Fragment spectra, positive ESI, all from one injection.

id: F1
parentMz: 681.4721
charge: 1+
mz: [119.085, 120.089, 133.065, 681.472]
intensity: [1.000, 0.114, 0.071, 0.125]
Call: Ion formula probably C42H65O7+. This ion alone may not settle the call. Confidence 0.66. Retention time: 10.6 min.
Peak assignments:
- 119.085 C9H11+
- 133.065 C9H9O+
- 681.472 C42H65O7+ (precursor)

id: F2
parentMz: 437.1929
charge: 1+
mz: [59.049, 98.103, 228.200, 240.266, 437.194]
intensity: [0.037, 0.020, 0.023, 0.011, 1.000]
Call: Ion formula probably C24H30NaO6+. This scan alone may not settle the call. Retention time: 10.6 min.

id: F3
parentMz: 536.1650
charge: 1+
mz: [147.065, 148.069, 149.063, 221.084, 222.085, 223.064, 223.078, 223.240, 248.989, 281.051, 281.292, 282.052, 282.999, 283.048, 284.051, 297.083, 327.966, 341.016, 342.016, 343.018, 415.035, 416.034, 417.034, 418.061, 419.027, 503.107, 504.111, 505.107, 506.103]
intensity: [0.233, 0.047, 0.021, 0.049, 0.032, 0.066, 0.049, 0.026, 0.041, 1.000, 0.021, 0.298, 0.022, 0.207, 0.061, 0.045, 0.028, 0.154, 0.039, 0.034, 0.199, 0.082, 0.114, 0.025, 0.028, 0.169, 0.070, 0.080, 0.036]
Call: Likely siloxane background ion. Confidence 0.95. Retention time: 10.8 min.

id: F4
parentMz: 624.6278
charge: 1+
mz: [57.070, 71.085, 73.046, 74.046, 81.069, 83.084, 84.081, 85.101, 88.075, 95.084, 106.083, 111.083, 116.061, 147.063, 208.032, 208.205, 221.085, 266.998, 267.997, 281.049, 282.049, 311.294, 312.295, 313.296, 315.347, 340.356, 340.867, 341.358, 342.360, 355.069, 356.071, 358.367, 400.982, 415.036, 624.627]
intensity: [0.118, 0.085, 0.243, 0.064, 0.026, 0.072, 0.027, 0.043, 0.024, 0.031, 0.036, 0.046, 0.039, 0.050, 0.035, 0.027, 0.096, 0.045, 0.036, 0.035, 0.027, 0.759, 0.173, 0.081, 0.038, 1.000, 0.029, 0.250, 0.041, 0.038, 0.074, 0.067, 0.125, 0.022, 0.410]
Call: The ion is C40H82NO3+. This scan alone may not settle the call. Confidence 0.97. Retention time: 10.9 min.
Possible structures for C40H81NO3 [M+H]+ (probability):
- 2-[2-hydroxyethyl(octadecyl)amino]ethyl octadecanoate, CCCCCCCCCCCCCCCCCCN(CCO)CCOC(=O)CCCCCCCCCCCCCCCCC, p=21%
- none of these, p=79%
Peak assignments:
- 57.070 C4H9+
- 71.085 C5H11+
- 85.101 C6H13+
- 311.294 C20H39O2+
- 340.356 C22H46NO+
- 358.367 C22H48NO2+
- 624.627 C40H82NO3+ (precursor)

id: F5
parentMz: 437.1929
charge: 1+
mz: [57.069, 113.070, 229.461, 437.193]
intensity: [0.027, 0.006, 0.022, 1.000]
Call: Ion formula probably C24H30NaO6+. This scan alone may not settle the call. Retention time: 11.0 min.

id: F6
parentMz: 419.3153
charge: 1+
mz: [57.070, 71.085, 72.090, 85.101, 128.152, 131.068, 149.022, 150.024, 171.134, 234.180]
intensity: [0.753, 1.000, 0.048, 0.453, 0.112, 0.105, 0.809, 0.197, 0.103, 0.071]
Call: Candidate ion formulas, none certain: C26H43O4+ (64% of fragment height). If right, neutral C26H42O4, [M+H]+. If C26H43O4+: assigned ions: 149.022 C8H5O3+, 85.101 C6H13+, 71.085 C5H11+, 57.070 C4H9+. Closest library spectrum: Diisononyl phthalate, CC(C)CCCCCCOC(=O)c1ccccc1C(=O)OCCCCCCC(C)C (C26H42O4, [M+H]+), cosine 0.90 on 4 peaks; too weak to name it. Retention time: 11.3 min.

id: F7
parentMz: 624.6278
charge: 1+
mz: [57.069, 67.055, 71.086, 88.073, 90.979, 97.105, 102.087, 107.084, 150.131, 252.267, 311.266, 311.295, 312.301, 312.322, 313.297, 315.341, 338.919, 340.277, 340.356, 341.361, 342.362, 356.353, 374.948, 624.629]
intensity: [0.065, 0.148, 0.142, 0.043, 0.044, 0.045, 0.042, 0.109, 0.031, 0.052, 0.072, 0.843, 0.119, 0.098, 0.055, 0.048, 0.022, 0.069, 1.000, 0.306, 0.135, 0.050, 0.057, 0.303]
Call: Tentatively 2-[2-hydroxyethyl(octadecyl)amino]ethyl octadecanoate, CCCCCCCCCCCCCCCCCCN(CCO)CCOC(=O)CCCCCCCCCCCCCCCCC or a related isomer (C40H81NO3, [M+H]+). Likely class: Fatty Acyls. Confidence 0.68. Retention time: 11.4 min.
Possible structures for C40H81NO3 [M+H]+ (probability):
- 2-[2-hydroxyethyl(octadecyl)amino]ethyl octadecanoate, CCCCCCCCCCCCCCCCCCN(CCO)CCOC(=O)CCCCCCCCCCCCCCCCC, p=68%
- none of these, p=32%
Peak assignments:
- 57.069 C4H9+
- 67.055 C5H7+
- 71.086 C5H11+
- 252.267 C17H34N+
- 311.295 C20H39O2+
- 340.356 C22H46NO+
- 356.353 C22H46NO2+
- 624.629 C40H82NO3+ (precursor)

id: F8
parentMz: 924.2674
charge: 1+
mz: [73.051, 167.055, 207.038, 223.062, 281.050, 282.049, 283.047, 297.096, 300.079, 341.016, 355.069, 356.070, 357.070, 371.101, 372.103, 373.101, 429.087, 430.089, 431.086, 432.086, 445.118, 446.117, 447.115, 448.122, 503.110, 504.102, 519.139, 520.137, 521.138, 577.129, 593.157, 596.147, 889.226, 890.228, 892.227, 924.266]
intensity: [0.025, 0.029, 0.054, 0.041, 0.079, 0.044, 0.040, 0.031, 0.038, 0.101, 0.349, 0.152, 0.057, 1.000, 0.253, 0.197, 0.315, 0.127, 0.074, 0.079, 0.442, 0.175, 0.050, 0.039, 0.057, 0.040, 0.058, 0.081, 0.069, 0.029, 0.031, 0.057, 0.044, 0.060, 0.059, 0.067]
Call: Likely siloxane background ion. This scan alone may not settle the call. Confidence 0.93. Retention time: 11.5 min.

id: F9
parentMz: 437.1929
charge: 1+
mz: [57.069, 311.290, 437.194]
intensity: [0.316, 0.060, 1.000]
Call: The ion is C24H30NaO6+. This scan alone may not settle the call. Confidence 0.91. Retention time: 11.5 min.
Possible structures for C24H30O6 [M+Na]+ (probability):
- CCc1ccc(C2OC3COC(c4ccc(CC)cc4)OC3C(C(O)CO)O2)cc1, p=21%
- Dimethyldibenzylidene sorbitol, Cc1ccc(C2OC3COC(c4ccc(C)c(C)c4)OC3C(C(O)CO)O2)cc1C, p=5%
- none of these, p=74%
Peak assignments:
- 57.069 C4H9+
- 437.194 C24H30NaO6+ (precursor)

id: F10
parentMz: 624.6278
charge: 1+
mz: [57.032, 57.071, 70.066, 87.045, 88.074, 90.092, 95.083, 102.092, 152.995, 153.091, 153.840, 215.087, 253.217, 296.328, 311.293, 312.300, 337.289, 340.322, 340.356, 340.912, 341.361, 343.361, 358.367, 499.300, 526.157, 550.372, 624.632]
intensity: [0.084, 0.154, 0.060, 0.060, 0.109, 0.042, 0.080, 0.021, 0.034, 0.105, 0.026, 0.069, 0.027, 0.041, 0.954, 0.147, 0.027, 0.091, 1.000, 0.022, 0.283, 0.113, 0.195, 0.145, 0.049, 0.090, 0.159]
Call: Tentatively 2-[2-hydroxyethyl(octadecyl)amino]ethyl octadecanoate, CCCCCCCCCCCCCCCCCCN(CCO)CCOC(=O)CCCCCCCCCCCCCCCCC or a related isomer (C40H81NO3, [M+H]+). Confidence 0.68. Retention time: 11.8 min.
Possible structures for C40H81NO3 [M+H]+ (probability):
- 2-[2-hydroxyethyl(octadecyl)amino]ethyl octadecanoate, CCCCCCCCCCCCCCCCCCN(CCO)CCOC(=O)CCCCCCCCCCCCCCCCC, p=68%
- none of these, p=32%
Peak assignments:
- 57.071 C4H9+
- 70.066 C4H8N+
- 87.045 C4H7O2+
- 153.091 C9H13O2+
- 311.293 C20H39O2+
- 340.322 C21H42NO2+
- 340.356 C22H46NO+
- 358.367 C22H48NO2+
- 624.632 C40H82NO3+ (precursor)

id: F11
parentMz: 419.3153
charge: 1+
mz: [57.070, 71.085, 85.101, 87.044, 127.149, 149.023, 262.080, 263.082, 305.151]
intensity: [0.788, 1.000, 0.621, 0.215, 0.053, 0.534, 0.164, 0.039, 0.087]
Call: Candidate ion formulas, none certain: C26H43O4+ (77% of fragment height). If right, neutral C26H42O4, [M+H]+. If C26H43O4+: main product ions: 149.023 C8H5O3+, 127.149 C9H19+, 87.044 C4H7O2+, 85.101 C6H13+, 71.085 C5H11+, 57.070 C4H9+. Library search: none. Retention time: 11.8 min.

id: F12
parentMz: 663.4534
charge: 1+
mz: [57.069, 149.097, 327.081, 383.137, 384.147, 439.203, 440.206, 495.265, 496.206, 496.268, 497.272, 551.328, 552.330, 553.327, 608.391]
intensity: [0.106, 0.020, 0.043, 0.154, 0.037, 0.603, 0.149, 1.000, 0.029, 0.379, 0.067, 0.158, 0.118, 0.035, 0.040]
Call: Likely Tris(2,4-di-tert-butylphenyl)phosphate, CC(C)(C)c1ccc(OP(=O)(Oc2ccc(C(C)(C)C)cc2C(C)(C)C)Oc2ccc(C(C)(C)C)cc2C(C)(C)C)c(C(C)(C)C)c1 (C42H63O4P, [M+H]+). Confidence 0.82. Retention time: 11.8 min.
Possible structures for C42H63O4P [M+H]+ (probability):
- Tris(2,4-di-tert-butylphenyl)phosphate, CC(C)(C)c1ccc(OP(=O)(Oc2ccc(C(C)(C)C)cc2C(C)(C)C)Oc2ccc(C(C)(C)C)cc2C(C)(C)C)c(C(C)(C)C)c1, p=82%
- none of these, p=18%
Peak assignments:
- 57.069 C4H9+
- 439.203 C26H32O4P+
- 495.265 C30H40O4P+ loss of C12H24
- 551.328 C34H48O4P+ loss of C8H16

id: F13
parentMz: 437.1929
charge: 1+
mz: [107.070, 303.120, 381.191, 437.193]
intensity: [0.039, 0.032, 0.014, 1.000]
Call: Ion formula probably C24H30NaO6+. Confidence 0.61. Retention time: 11.9 min.
Possible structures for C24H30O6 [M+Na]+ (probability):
- CCc1ccc(C2OC3COC(c4ccc(CC)cc4)OC3C(C(O)CO)O2)cc1, p=15%
- Dimethyldibenzylidene sorbitol, Cc1ccc(C2OC3COC(c4ccc(C)c(C)c4)OC3C(C(O)CO)O2)cc1C, p=5%
- none of these, p=80%
Peak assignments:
- 107.070 C4H11O3+
- 303.120 C15H20NaO5+ loss of C9H10O
- 437.193 C24H30NaO6+ (precursor)

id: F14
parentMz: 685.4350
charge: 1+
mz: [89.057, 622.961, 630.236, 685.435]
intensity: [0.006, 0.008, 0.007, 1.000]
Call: The ion is C42H63NaO4P+. This ion alone may not settle the call. Retention time: 11.9 min.

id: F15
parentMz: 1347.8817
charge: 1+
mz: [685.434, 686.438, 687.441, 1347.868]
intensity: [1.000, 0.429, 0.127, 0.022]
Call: The ion is C84H126NaO8P2+. This ion alone may not settle the call. Much of the strong signal is not assigned to this ion. Retention time: 11.9 min.

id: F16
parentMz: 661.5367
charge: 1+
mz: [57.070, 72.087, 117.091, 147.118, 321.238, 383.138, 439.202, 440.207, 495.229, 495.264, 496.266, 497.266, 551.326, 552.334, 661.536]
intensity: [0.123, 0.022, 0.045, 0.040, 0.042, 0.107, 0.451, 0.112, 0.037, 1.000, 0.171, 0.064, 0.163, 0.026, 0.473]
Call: Ion formula probably C39H74NaO6+. Much of the strong signal is not assigned to this ion. Retention time: 12.1 min.

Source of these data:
Instrument: 6545 Q-TOF LC/MS
Run type: blank
Method: Agilent 6545 Q-TOF LC/MS
Project: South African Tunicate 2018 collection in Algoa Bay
Tags: tunicate, Didemnum, lissoclinum, Proteobacteria, Natural Product, South African
Repository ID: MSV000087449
